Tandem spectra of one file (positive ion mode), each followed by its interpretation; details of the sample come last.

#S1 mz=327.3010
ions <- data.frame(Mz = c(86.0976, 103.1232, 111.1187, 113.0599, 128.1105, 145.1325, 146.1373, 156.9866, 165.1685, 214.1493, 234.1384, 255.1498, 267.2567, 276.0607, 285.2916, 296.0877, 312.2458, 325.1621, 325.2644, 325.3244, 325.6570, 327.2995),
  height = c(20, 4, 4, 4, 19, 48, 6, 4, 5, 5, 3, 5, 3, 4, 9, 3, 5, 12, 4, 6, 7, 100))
Ion formula probably C19H39N2O2+. tR 5.5 min.

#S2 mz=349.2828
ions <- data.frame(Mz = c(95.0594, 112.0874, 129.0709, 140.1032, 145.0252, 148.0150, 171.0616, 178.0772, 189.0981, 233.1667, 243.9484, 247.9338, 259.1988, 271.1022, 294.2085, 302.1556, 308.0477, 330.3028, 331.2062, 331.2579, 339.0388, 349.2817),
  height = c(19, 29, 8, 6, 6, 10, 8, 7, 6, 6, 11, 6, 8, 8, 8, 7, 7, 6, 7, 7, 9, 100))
Ion formula C19H38N2NaO2+; adduct and structure open. Another ion of the same compound would help confirm this. tR 5.5 min.

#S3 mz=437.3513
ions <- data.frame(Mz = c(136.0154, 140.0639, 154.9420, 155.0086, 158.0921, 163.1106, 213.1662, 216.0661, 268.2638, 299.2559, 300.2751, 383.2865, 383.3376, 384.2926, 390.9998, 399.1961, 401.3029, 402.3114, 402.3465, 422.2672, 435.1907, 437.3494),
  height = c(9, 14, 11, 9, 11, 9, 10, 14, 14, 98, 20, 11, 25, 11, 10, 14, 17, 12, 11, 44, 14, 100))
Tentatively the lipid FA 18:2 amide of arginine (C24H44N4O3, [M+H]+). A better scan would help confirm this. tR 5.5 min.

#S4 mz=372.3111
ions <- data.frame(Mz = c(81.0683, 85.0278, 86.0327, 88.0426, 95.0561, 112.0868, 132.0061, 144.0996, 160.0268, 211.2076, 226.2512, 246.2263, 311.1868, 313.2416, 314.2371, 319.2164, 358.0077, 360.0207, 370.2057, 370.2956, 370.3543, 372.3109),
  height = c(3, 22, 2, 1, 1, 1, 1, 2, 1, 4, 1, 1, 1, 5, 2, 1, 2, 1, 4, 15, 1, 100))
Ion formula C21H42NO4+; adduct and structure open. tR 5.5 min.

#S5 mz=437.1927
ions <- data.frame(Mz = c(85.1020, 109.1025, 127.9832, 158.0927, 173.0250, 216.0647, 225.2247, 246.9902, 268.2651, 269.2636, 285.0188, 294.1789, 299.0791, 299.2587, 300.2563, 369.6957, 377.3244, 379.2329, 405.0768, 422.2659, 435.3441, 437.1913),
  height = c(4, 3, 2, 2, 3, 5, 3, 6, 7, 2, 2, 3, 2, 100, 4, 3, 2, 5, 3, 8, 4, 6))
Ion formula probably C24H30NaO6+. A better scan would help confirm this. Much of the strong signal is not assigned to this ion. tR 5.6 min.

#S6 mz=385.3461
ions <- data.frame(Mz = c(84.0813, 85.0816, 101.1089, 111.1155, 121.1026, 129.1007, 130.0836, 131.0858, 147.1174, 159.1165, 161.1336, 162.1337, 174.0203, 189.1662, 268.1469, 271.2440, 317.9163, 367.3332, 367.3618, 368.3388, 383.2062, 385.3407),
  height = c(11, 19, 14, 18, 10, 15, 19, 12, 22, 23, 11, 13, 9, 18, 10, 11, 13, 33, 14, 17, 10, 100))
Small ions: 159.1165 C12H15+, 147.1174 C11H15+, 131.0858 C10H11+, 84.0813 C5H10N+. Possible markers: 84.0813 (lysine or pipecolate immonium). tR 5.6 min.

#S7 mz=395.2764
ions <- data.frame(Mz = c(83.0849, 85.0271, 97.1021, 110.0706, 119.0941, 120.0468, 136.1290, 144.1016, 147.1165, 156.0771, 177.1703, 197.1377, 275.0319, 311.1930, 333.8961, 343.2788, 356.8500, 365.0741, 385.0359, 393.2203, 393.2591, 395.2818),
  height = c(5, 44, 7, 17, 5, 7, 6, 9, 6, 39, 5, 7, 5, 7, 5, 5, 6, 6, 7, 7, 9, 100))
Small ions: 147.1165 C11H15+, 144.1016 C7H14NO2+, 110.0706 C5H8N3+, 83.0849 C6H11+. Possible markers: 110.0706 (histidine immonium). tR 5.6 min.

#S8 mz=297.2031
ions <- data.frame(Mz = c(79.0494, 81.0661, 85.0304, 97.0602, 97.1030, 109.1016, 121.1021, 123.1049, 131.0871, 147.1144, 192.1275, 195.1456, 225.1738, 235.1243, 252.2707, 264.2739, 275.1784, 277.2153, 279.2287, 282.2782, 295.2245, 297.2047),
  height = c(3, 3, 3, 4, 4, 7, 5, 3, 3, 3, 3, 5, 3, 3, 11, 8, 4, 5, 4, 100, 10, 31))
Ion formula probably C15H30NaO4+. Another ion of the same compound would help confirm this. Much of the strong signal is not assigned to this ion. tR 5.6 min.

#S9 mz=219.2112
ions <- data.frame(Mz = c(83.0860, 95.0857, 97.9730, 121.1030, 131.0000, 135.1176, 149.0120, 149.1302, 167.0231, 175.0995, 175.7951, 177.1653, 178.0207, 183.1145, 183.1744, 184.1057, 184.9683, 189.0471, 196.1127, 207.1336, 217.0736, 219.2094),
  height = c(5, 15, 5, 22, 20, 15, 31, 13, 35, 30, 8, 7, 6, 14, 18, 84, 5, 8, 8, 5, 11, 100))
Ion formula probably C16H27+. A better scan would help confirm this. Much of the strong signal is not assigned to this ion. tR 5.7 min.

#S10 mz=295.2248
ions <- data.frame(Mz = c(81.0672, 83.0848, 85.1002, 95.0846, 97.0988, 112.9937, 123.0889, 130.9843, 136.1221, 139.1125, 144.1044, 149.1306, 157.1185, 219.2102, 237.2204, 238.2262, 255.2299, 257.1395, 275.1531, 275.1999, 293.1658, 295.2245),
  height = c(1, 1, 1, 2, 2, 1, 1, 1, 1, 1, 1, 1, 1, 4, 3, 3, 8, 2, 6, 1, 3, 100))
Ion formula probably C16H32NaO3+. A better scan would help confirm this. tR 5.7 min.

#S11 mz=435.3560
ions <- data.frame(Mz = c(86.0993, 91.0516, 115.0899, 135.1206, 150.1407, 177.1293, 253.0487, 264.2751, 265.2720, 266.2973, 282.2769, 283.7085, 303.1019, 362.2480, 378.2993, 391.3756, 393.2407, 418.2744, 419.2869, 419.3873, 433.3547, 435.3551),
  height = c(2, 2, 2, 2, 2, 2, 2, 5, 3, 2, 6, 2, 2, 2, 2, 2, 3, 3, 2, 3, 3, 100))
Ion formula C24H48N2NaO3+; adduct and structure open. Another ion of the same compound would help confirm this. tR 5.7 min.

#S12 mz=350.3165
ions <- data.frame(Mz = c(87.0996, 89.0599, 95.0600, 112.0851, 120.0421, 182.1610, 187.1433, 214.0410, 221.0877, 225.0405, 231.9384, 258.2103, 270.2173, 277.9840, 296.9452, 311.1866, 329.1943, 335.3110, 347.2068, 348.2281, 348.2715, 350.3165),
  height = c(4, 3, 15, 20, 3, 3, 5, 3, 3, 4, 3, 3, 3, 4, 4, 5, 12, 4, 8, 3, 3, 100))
Ion formula probably C21H40N3O+. A better scan would help confirm this. tR 5.7 min.

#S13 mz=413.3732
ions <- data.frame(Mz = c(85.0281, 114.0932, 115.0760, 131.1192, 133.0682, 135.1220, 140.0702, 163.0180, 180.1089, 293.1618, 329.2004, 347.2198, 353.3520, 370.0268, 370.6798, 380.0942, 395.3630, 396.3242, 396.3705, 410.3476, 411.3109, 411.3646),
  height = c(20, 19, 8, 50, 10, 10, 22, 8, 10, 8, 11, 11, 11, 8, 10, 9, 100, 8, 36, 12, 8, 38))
Neutral losses: H2O to 395.3630, C2H4O2 to 353.3520. Ion C24H49N2O3+, likely [M+H]+ of C24H48N2O3; structure open. A better scan would help confirm this. tR 5.7 min.

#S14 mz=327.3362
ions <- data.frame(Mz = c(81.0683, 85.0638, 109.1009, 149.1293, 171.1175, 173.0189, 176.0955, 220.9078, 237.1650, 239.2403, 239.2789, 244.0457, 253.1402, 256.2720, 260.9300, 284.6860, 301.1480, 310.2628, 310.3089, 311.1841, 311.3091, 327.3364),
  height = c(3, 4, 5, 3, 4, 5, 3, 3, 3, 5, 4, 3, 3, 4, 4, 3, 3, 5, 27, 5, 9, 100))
Neutral losses: NH3 to 310.3089. Ion formula C20H43N2O+; adduct and structure open. A better scan would help confirm this. tR 5.7 min.

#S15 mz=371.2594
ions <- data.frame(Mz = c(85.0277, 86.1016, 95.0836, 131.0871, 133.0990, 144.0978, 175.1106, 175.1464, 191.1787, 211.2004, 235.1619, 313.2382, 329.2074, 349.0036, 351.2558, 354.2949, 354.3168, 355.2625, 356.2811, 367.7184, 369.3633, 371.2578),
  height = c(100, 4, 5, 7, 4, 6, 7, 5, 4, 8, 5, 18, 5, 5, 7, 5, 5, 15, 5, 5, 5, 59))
Ion formula probably C24H35O3+. A better scan would help confirm this. tR 5.7 min.

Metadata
Organism or sample type: Homo sapiens
Mass spectrometer: impact
Sample: clinical group: healthy; extract: ethanol-water (9:1); method: C18 reverse phase, ESI positive, Maxis Impact HD; time: day 2; material: feces
Data set: Malawi Legume Study
